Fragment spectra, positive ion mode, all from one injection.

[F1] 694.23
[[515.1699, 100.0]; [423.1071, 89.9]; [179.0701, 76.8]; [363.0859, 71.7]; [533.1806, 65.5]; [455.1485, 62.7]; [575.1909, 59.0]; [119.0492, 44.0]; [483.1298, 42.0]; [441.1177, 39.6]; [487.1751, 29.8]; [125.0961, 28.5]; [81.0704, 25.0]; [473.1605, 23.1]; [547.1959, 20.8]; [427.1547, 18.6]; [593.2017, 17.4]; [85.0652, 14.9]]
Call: Fragments with one fitting formula: 125.0961 C8H13O+, 85.0652 C5H9O+, 81.0704 C6H9+. Elutes at 6.2 min.

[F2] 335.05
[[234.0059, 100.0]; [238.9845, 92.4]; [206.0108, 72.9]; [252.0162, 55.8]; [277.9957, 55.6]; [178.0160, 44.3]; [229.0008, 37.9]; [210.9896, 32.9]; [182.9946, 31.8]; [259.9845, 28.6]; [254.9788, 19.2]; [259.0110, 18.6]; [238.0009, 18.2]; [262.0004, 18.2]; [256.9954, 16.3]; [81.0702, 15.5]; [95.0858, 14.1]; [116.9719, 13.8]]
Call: Fragments with one fitting formula: 95.0858 C7H11+, 81.0702 C6H9+. Elutes at 6.2 min.

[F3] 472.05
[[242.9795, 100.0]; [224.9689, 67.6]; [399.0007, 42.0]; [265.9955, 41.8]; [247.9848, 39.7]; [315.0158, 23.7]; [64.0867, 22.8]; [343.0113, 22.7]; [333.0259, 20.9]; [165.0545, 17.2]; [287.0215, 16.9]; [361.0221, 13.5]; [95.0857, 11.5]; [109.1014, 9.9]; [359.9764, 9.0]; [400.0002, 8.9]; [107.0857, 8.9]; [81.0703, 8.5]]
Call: Fragments with one fitting formula: 109.1014 C8H13+, 107.0857 C8H11+, 95.0857 C7H11+, 81.0703 C6H9+. Elutes at 6.3 min.

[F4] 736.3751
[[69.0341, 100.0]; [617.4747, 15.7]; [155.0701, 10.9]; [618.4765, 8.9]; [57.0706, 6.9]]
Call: Fragments with one fitting formula: 155.0701 C8H11O3+, 69.0341 C4H5O+. Elutes at 6.3 min.

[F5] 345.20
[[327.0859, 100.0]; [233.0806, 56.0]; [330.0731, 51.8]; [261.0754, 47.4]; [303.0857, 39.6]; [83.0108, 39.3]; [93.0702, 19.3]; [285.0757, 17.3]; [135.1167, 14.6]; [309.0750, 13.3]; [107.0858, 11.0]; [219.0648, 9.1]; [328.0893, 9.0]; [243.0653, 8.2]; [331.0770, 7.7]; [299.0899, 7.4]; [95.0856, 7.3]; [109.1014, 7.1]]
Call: Fragments with one fitting formula: 135.1167 C10H15+, 109.1014 C8H13+, 107.0858 C8H11+, 95.0856 C7H11+, 93.0702 C7H9+. Elutes at 6.3 min.

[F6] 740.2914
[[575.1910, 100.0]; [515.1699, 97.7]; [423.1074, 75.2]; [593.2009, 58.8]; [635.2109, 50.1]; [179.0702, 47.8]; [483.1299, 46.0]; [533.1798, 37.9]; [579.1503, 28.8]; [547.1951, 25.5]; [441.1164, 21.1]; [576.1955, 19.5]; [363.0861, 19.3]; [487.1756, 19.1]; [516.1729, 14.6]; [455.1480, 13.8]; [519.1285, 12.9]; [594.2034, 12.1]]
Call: Not annotated. Elutes at 6.3 min.

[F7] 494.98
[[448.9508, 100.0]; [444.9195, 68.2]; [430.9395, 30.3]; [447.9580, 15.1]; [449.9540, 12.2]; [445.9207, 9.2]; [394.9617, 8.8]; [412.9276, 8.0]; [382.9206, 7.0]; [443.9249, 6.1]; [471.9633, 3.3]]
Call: Reads as inorganic or metal-containing ion. Elutes at 6.4 min.

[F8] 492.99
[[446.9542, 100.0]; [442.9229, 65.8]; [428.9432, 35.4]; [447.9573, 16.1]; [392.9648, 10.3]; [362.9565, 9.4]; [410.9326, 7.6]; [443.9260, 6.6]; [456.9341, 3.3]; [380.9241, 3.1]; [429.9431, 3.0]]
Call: Reads as inorganic or metal-containing ion. Elutes at 6.4 min.

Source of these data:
Organism: Euphorbiaceae
MS platform: Q-Exactive Plus
Preparation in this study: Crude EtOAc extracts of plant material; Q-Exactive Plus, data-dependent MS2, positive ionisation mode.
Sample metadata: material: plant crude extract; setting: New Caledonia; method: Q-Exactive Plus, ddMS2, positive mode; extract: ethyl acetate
Project: New Caledonian Euphorbiaceae part1
